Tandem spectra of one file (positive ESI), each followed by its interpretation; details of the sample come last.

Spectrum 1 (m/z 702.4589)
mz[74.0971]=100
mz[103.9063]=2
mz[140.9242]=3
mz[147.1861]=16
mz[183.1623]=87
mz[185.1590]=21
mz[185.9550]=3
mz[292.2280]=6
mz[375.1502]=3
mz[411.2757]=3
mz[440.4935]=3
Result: By mass alone: 74.0971 C4H12N+. Formula candidates: C40H64NO9+, score 0.29. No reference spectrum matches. RT = 77 s

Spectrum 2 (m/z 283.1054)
mz[66.8923]=5
mz[89.0601]=13
mz[120.0810]=100 = C8H10N+
mz[136.0756]=31 = C8H10NO+
mz[138.1705]=5
mz[238.0978]=13
mz[265.1084]=8
mz[266.9966]=6
mz[268.9785]=21
mz[283.1051]=68 = precursor
Result: Likely cyclo(tyrosyl-prolyl), O=C1NC(Cc2ccc(O)cc2)C(=O)N2CCCC12 or a close isomer (C14H16N2O3, [M+Na]+). Another ion of the same compound would help confirm this. RT = 69 s

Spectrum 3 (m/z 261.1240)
mz[68.0502]=51 = C4H6N+
mz[70.0658]=100 = C4H8N+
mz[98.0605]=24 = C5H8NO+
mz[107.0496]=34 = C7H7O+
mz[120.0811]=89 = C8H10N+
mz[136.0758]=98 = C8H10NO+
mz[154.0736]=9
mz[155.0816]=16 = C7H11N2O2+
mz[187.0869]=8 = C11H11N2O+ loss of C3H6O2
mz[187.1230]=22 = C12H15N2+ loss of C2H2O3
mz[215.1181]=49 = C13H15N2O+ loss of CH2O2
mz[225.1022]=12 = C14H13N2O+ loss of 2 H2O
mz[243.1129]=30 = C14H15N2O2+ loss of H2O
mz[261.1225]=67 = precursor
Result: Likely cyclo(tyrosyl-prolyl), O=C1NC(Cc2ccc(O)cc2)C(=O)N2CCCC12 or a close isomer (C14H16N2O3, [M+H]+). Likely class: Carboxylic acids and derivatives. RT = 99 s.
Possible structures for C14H16N2O3 [M+H]+ (probability): cyclo(tyrosyl-prolyl), O=C1NC(Cc2ccc(O)cc2)C(=O)N2CCCC12, p=0.88 | other, p=0.12

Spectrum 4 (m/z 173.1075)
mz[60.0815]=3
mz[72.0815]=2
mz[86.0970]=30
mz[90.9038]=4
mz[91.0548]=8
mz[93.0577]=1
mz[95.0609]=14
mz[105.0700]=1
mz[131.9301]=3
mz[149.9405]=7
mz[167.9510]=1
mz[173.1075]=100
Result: Ion formula C11H13N2+; adduct and structure open. RT = 70 s

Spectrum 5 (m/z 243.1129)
mz[68.0502]=3
mz[70.0658]=77 = C4H8N+
mz[91.0548]=9 = C7H7+
mz[118.0654]=12 = C8H8N+
mz[120.0811]=2
mz[125.0712]=5 = C6H9N2O+
mz[137.0710]=3
mz[146.0602]=7 = C9H8NO+ loss of C5H7NO
mz[152.0582]=5
mz[160.1123]=2
mz[170.0963]=3
mz[187.1230]=9 = C12H15N2+ loss of C2O2
mz[215.1180]=100 = C13H15N2O+ loss of CO
mz[243.1128]=31 = precursor
Result: Ion C14H15N2O2+, likely [M+H]+ of C14H14N2O2; structure open. RT = 96 s.
Possible structures (probability): O=C1NC(=Cc2ccccc2)C(=O)N2CCCC12 as [M+H]+, p=0.41 | cyclo(-L-Phe-D-6-Hyp), O=C1C(Cc2ccccc2)N=C(O)C2(O)CCCN12 as [M+H-H2O]+, p=0.10 | O=C1NC(C(O)c2ccccc2)C(=O)N2CCCC12 as [M+H-H2O]+, p=0.06 | Penicillatide B, O=C1NC(O)(Cc2ccccc2)C(=O)N2CCCC12 as [M+H-H2O]+, p=0.04 | other, p=0.39

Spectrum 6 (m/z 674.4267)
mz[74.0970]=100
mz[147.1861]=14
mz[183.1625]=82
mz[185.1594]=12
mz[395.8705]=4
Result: By mass alone: 74.0970 C4H12N+. Formula candidates: C38H60NO9+, score 0.48. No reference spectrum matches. RT = 78 s

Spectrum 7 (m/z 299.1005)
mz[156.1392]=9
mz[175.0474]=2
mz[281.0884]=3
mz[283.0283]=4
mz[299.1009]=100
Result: Ion formula C14H16N2NaO4+; adduct and structure open. Another ion of the same compound would help confirm this. RT = 60 s

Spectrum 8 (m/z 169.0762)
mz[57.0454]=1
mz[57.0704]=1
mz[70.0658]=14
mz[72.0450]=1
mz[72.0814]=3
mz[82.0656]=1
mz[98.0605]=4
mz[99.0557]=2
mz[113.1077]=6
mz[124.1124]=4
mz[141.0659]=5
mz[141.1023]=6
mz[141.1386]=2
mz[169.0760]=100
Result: Tentative composition C11H9N2+. This spectrum alone may not be enough to confirm it. RT = 96 s

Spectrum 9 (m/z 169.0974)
mz[57.0454]=6 = C2H5N2+
mz[57.0705]=5 = C4H9+
mz[70.0658]=100 = C4H8N+ loss of C4H5NO2
mz[72.0815]=27 = C4H10N+ loss of C4H3NO2
mz[82.0657]=6 = C5H8N+ loss of C3H5NO2
mz[96.0815]=5 = C6H10N+ loss of C2H3NO2
mz[98.0606]=19 = C5H8NO+ loss of C3H5NO
mz[99.0558]=16 = C4H7N2O+ loss of C4H6O
mz[113.1077]=42 = C6H13N2+ loss of C2O2
mz[124.1123]=49
mz[141.0659]=25 = C6H9N2O2+ loss of C2H4
mz[141.1023]=40 = C7H13N2O+ loss of CO
mz[141.1388]=19
mz[169.0969]=66 = precursor
Result: [M+H]+ of C8H12N2O2; best candidate, uncertain: Cyclo(-Ala-Pro), CC1N=C(O)C2CCCN2C1=O. RT = 71 s.
Possible structures for C8H12N2O2 [M+H]+ (probability): Cyclo(-Ala-Pro), CC1N=C(O)C2CCCN2C1=O, p=0.64 | 3-methyl-6-propan-2-ylidenepiperazine-2,5-dione, CC(C)=C1NC(=O)C(C)NC1=O, p=0.03 | other, p=0.33

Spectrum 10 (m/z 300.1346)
mz[70.0658]=70 = C4H8N+
mz[130.0654]=17 = C9H8N+
mz[139.0867]=40 = C7H11N2O+
mz[146.0601]=17 = C9H8NO+
mz[155.0816]=33 = C7H11N2O2+
mz[157.0761]=55 = C10H9N2+
mz[158.0600]=16 = C10H8NO+
mz[167.0816]=29 = C8H11N2O2+
mz[175.0867]=68 = C10H11N2O+
mz[179.0816]=18 = C9H11N2O2+
mz[185.0708]=19 = C11H9N2O+
mz[254.1289]=31 = C15H16N3O+ loss of CH2O2
mz[282.1237]=100 = C16H16N3O2+ loss of H2O
mz[300.1345]=41 = precursor
Result: Tentatively O=C1C2CC3(O)c4ccccc4NC3N2C(=O)C2CCCN12 or a related isomer (C16H17N3O3, [M+H]+). RT = 87 s.
Possible structures for C16H17N3O3 [M+H]+ (probability): O=C1C2CC3(O)c4ccccc4NC3N2C(=O)C2CCCN12, p=0.53 | other, p=0.47

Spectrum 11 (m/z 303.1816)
mz[70.0659]=17 = C4H8N+
mz[122.0712]=7 = C6H8N3+
mz[131.0682]=8
mz[149.1072]=7 = C9H13N2+
mz[178.1339]=20 = C10H16N3+
mz[195.0920]=19 = C13H11N2+
mz[199.0864]=11 = C12H11N2O+
mz[223.0866]=23
mz[241.0963]=7
mz[247.1196]=20 = C12H15N4O2+ loss of C4H8
mz[251.0809]=11
mz[268.1081]=35
mz[285.1224]=16
mz[303.1816]=100 = precursor
Result: Ion C16H23N4O2+, likely [M+H]+ of C16H22N4O2; structure open. RT = 78 s

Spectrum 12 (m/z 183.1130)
mz[57.0706]=6 = C4H9+
mz[69.0705]=79 = C5H9+
mz[70.0658]=8 = C4H8N+
mz[74.0971]=32 = C4H12N+
mz[84.0813]=5 = C5H10N+ loss of C4H5NO2
mz[86.0970]=25 = C5H12N+ loss of C4H3NO2
mz[87.0558]=77 = C3H7N2O+ loss of C6H8O
mz[96.0813]=8 = C6H10N+ loss of C3H5NO2
mz[98.0969]=7 = C6H12N+ loss of C3H3NO2
mz[99.0557]=90 = C4H7N2O+ loss of C5H8O
mz[110.0968]=7 = C7H12N+ loss of C2H3NO2
mz[127.1231]=64 = C7H15N2+ loss of C2O2
mz[155.1179]=100 = C8H15N2O+ loss of CO
mz[183.1128]=20 = precursor
Result: Tentative composition C9H15N2O2+. RT = 82 s.
Possible structures for C9H14N2O2 [M+H]+ (probability): Cyclo-(dehydroAla-Ile), C=C1NC(=O)C(C(C)CC)NC1=O, p=0.08 | Cyclo(dehydroala-Leu), C=C1NC(=O)C(CC(C)C)NC1=O, p=0.05 | other, p=0.87

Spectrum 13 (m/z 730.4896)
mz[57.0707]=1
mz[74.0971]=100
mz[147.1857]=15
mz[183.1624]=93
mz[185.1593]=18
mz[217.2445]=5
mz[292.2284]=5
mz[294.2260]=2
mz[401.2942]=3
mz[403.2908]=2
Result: By mass alone: 74.0971 C4H12N+. Formula candidates: C42H68NO9+, score 0.48. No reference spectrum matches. RT = 76 s

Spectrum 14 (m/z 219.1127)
mz[86.0604]=5 = C4H8NO+
mz[91.0545]=4 = C7H7+
mz[120.0811]=100 = C8H10N+ loss of C4H5NO2
mz[121.0649]=5 = C8H9O+ loss of C4H6N2O
mz[128.0583]=6
mz[146.0968]=13 = C10H12N+ loss of C2H3NO2
mz[152.0342]=7
mz[159.0665]=6
mz[160.0507]=92
mz[160.0754]=5 = C10H10NO+ loss of C2H5NO
mz[174.0908]=9 = C11H12NO+ loss of CH3NO
mz[191.1177]=8 = C11H15N2O+ loss of CO
mz[201.0656]=7
mz[201.1133]=4
Result: Tentative composition C12H15N2O2+. RT = 80 s

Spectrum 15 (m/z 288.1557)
mz[60.0451]=81 = C2H6NO+
mz[74.0969]=6 = C4H12N+
mz[86.0970]=20 = C5H12N+
mz[105.0662]=15 = C3H9N2O2+
mz[106.0865]=4 = C4H12NO2+
mz[130.0654]=100 = C9H8N+
mz[132.0811]=2
mz[138.0908]=3
mz[156.1023]=21 = C8H14NO2+
mz[219.1086]=3
mz[225.1220]=2
mz[229.0721]=3
mz[242.1297]=3
mz[265.1141]=3
Result: Ion C12H22N3O5+, likely [M+H]+ of C12H21N3O5; structure open. Another ion of the same compound would help confirm this. RT = 77 s

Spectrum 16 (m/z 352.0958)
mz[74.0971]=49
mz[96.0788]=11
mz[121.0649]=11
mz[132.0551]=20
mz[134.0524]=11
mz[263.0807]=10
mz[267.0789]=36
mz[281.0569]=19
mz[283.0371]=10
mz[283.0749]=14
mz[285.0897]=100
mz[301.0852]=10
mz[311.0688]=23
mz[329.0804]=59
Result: Likely iron adduct ion: FeC14H22N3O4+. RT = 96 s

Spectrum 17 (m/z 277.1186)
mz[70.0658]=30 = C4H8N+
mz[84.0449]=26 = C4H6NO+
mz[120.0811]=100 = C8H10N+
mz[123.0444]=35 = C7H7O2+
mz[152.0706]=36 = C8H10NO2+
mz[155.0821]=12 = C7H11N2O2+
mz[186.0919]=11 = C12H12NO+ loss of C2H5NO3
mz[199.0863]=19 = C12H11N2O+ loss of C2H6O3
mz[213.1018]=15 = C13H13N2O+ loss of CH2O2 + H2O
mz[217.2233]=18
mz[231.1132]=33 = C13H15N2O2+ loss of CH2O2
mz[241.0970]=24 = C14H13N2O2+ loss of 2 H2O
mz[259.1079]=52 = C14H15N2O3+ loss of H2O
mz[277.1181]=47 = precursor
Result: Tentatively JS-3, O=C1NC(Cc2ccc(O)c(O)c2)C(=O)N2CCCC12 or a related isomer (C14H16N2O4, [M+H]+). RT = 77 s.
Possible structures for C14H16N2O4 [M+H]+ (probability): JS-3, O=C1NC(Cc2ccc(O)c(O)c2)C(=O)N2CCCC12, p=0.29 | other, p=0.71

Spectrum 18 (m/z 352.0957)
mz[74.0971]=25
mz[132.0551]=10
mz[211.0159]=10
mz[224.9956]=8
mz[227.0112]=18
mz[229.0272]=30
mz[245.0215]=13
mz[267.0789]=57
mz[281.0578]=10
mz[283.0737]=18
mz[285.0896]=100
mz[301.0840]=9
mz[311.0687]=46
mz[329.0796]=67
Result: Likely iron adduct ion: FeC14H22N3O4+. RT = 90 s

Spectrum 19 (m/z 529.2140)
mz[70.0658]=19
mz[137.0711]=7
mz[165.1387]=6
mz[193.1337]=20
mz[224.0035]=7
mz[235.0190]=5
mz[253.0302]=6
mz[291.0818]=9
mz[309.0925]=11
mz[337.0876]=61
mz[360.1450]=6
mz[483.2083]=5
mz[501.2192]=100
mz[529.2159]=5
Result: Losses from the precursor: CO to 501.2192. By mass alone: 165.1387 C10H17N2+, 137.0711 C7H9N2O+. No formula scored well. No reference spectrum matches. RT = 92 s

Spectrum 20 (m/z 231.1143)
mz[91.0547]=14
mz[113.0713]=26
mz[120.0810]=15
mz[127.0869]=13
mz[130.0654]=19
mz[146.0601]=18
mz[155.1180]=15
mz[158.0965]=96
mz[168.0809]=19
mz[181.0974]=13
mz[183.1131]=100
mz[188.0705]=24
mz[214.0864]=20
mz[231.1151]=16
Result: By mass alone: 158.0965 C11H12N+, 155.1180 C8H15N2O+, 146.0601 C9H8NO+, 130.0654 C9H8N+, 120.0810 C8H10N+, 113.0713 C5H9N2O+, 91.0547 C7H7+. No formula scored well. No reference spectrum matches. RT = 81 s

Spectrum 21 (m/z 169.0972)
mz[57.0455]=9 = C2H5N2+
mz[70.0658]=100 = C4H8N+ loss of C4H5NO2
mz[72.0450]=9 = C3H6NO+ loss of C5H7NO
mz[72.0814]=24 = C4H10N+ loss of C4H3NO2
mz[82.0656]=7 = C5H8N+ loss of C3H5NO2
mz[96.0813]=7 = C6H10N+ loss of C2H3NO2
mz[98.0604]=23 = C5H8NO+ loss of C3H5NO
mz[99.0556]=16 = C4H7N2O+ loss of C4H6O
mz[113.1076]=45 = C6H13N2+ loss of C2O2
mz[124.1123]=33
mz[141.0659]=33 = C6H9N2O2+ loss of C2H4
mz[141.1022]=43 = C7H13N2O+ loss of CO
mz[141.1388]=13
mz[169.0968]=79 = precursor
Result: [M+H]+ of C8H12N2O2; best candidate, uncertain: Cyclo(-Ala-Pro), CC1N=C(O)C2CCCN2C1=O. RT = 79 s.
Possible structures for C8H12N2O2 [M+H]+ (probability): Cyclo(-Ala-Pro), CC1N=C(O)C2CCCN2C1=O, p=0.64 | 3-methyl-6-propan-2-ylidenepiperazine-2,5-dione, CC(C)=C1NC(=O)C(C)NC1=O, p=0.03 | other, p=0.33

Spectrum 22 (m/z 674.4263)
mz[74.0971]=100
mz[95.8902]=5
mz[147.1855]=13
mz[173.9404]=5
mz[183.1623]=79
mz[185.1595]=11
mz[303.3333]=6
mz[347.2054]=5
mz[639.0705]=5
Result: By mass alone: 74.0971 C4H12N+. Formula candidates: C38H60NO9+, score 0.31; C36H61NNaO9+, score 0.09. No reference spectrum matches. RT = 73 s

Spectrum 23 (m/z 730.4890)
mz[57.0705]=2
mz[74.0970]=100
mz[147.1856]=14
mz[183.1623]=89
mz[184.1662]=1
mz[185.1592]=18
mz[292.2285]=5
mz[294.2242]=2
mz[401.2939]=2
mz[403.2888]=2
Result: Formula candidates: C42H68NO9+, score 0.62. If right, neutral C42H67NO9, [M+H]+. If C42H68NO9+: main product ions: 292.2285 C18H30NO2+, 74.0970 C4H12N+. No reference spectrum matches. RT = 88 s

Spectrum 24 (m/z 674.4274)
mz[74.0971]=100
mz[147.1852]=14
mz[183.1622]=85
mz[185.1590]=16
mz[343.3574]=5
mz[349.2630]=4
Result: By mass alone: 74.0971 C4H12N+. Formula candidates: C38H60NO9+, score 0.28. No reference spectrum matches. RT = 95 s

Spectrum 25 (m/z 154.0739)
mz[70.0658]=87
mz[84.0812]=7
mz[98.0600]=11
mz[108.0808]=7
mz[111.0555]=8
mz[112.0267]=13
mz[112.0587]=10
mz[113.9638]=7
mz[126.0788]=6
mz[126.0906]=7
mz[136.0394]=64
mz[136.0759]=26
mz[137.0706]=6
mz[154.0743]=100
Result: Losses from the precursor: C3H6 to 112.0267. By mass alone: 111.0555 C5H7N2O+, 108.0808 C7H10N+, 98.0600 C5H8NO+, 84.0812 C5H10N+. No formula scored well. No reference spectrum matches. RT = 96 s

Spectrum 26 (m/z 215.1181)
mz[68.0501]=41 = C4H6N+
mz[70.0658]=5 = C4H8N+
mz[91.0546]=3
mz[120.0810]=31 = C8H10N+ loss of C5H5NO
mz[130.0649]=2
mz[158.0969]=2
mz[160.1122]=7 = C11H14N+ loss of C2HNO
mz[167.0819]=3
mz[169.1337]=2
mz[170.0963]=9 = C12H12N+ loss of CH3NO
mz[187.1230]=100 = C12H15N2+ loss of CO
mz[197.0712]=3
mz[197.1276]=4
mz[215.1179]=41 = precursor
Result: Tentative composition C13H15N2O+. RT = 101 s

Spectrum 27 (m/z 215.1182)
mz[70.0658]=63 = C4H8N+
mz[91.0548]=12 = C7H7+
mz[118.0654]=10 = C8H8N+ loss of C5H7NO
mz[130.0654]=4
mz[137.0713]=4 = C7H9N2O+ loss of C6H6
mz[146.0601]=5 = C9H8NO+ loss of C4H7N
mz[160.1121]=10 = C11H14N+ loss of C2HNO
mz[169.0760]=3
mz[170.0603]=2
mz[170.0964]=10 = C12H12N+ loss of CH3NO
mz[187.0865]=3
mz[187.1230]=100 = C12H15N2+ loss of CO
mz[197.0710]=4
mz[215.1179]=93 = precursor
Result: Ion C13H15N2O+, likely [M+H]+ of C13H14N2O; structure open. RT = 94 s.
Possible structures for C13H14N2O [M+H]+ (probability): C#Cc1ccccc1NC(=O)C1CCCN1 (in silico), p=0.09 | O=C1NC(=Cc2ccccc2)N2CCCC12 (in silico), p=0.04 | other, p=0.87

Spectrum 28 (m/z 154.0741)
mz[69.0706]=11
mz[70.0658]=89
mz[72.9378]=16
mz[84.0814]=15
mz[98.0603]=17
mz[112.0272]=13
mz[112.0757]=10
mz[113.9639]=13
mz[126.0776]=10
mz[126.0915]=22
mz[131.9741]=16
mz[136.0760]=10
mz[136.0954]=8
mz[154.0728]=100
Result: Losses from the precursor: C3H6 to 112.0272. By mass alone: 112.0757 C6H10NO+, 98.0603 C5H8NO+, 84.0814 C5H10N+. No formula scored well. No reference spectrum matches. RT = 102 s

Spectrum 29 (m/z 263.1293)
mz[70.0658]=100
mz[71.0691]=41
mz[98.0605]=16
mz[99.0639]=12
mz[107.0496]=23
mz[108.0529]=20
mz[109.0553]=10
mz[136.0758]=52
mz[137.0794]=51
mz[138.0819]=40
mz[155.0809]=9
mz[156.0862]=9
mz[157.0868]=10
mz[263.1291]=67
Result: By mass alone: 107.0496 C7H7O+, 98.0605 C5H8NO+. No formula scored well. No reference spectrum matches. RT = 67 s

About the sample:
Source: Bacillus subtilis
Treatment: sulfamethoxazole
Dataset: ChemProp2-Xenobiotic Metabolism
